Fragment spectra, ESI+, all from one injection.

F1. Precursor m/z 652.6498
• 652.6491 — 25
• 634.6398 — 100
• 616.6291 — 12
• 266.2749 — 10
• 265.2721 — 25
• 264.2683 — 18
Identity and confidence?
Composition C42H84NO3+; not identified further. What was isolated is the M+2 isotope of that ion. Observed at 533 s.

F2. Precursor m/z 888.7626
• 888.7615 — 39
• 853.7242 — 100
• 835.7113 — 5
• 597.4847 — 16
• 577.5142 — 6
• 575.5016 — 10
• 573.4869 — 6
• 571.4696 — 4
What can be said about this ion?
C55H102NO7+; most likely C55H98O7 as [M+NH4]+. No structure assigned. Likely class: Glycerolipids. Observed at 544 s.
Fragment ions: 888.7615: C55H102NO7+ (precursor); 853.7242: C55H97O6+ loss of H2O + NH3; 575.5016: C37H67O4+; 573.4869: C37H65O4+; 571.4696: C37H63O4+

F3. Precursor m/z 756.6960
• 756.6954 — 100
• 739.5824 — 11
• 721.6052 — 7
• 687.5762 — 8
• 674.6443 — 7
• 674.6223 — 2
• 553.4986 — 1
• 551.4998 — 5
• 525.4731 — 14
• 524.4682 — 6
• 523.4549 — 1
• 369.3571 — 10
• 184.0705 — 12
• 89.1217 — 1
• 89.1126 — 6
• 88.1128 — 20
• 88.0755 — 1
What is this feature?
Small ions: 88.1128 C5H14N+, 88.0755 C4H10NO+. Observed at 546 s.

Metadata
Sample metadata: run type: pooled QC; method: reversed-phase LC-MS, positive mode, QTOF
Data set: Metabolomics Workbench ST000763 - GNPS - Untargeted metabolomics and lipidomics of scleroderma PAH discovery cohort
